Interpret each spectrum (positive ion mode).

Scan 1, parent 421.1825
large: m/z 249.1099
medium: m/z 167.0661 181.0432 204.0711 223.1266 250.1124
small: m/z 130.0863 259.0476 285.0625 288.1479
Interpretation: Small ions: 130.0863 C6H12NO2+. No formula scored well. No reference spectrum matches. Retention time: 217 s.

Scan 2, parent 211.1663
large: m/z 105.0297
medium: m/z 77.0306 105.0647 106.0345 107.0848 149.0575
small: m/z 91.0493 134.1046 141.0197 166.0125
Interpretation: No formula scored well. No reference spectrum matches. Retention time: 278 s.

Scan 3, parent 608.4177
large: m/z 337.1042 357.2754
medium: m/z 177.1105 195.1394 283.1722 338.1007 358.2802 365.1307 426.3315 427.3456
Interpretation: No formula scored well. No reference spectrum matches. Retention time: 378 s.

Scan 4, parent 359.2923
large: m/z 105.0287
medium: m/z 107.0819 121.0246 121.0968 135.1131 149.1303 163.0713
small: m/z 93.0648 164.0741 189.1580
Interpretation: Best ion formula, uncertain: C24H39O2+. Much of the strong signal is not assigned to this ion. Retention time: 440 s.

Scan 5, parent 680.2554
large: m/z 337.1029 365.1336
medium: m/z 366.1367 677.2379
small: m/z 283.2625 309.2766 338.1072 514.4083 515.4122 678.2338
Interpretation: Tentative formulas, best first: C36H39N3NaO9+, score 0.10. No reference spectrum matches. Retention time: 506 s.

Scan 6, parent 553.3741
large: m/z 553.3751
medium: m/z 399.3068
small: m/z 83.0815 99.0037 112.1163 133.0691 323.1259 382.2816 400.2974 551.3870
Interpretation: No formula scored well. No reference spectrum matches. Retention time: 561 s.

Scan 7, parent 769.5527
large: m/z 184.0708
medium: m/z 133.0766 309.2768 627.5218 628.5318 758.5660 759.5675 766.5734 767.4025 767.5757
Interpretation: Precursor loses C2H8NO4P to 628.5318. No formula scored well. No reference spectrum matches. Retention time: 565 s.

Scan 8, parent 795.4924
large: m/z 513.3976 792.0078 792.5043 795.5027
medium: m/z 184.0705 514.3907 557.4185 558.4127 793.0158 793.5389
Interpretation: No formula scored well. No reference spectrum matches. Retention time: 640 s.

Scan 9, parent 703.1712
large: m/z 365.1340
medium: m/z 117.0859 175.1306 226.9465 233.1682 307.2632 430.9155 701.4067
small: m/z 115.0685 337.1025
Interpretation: No formula scored well. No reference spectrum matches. Retention time: 758 s.

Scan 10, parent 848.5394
large: m/z 184.0688 780.5488
medium: m/z 177.1077 226.9470 307.2604 [C18H36NaO2+] 309.2775 [C20H37O2+] 311.2945 [C20H39O2+] 721.4796 722.4922 781.5630
Interpretation: Best ion formula, uncertain: C45H80NNaO10P+. This ion alone may not settle the call. Confidence 0.62. Retention time: 796 s.

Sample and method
Species: Homo sapiens
Mass spectrometer: maXis
Study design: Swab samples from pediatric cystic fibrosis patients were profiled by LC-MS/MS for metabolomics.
Method: maXis LC-MS/MS
Clinical group: pediatric cystic fibrosis
Title: Pediatric CF samples
MassIVE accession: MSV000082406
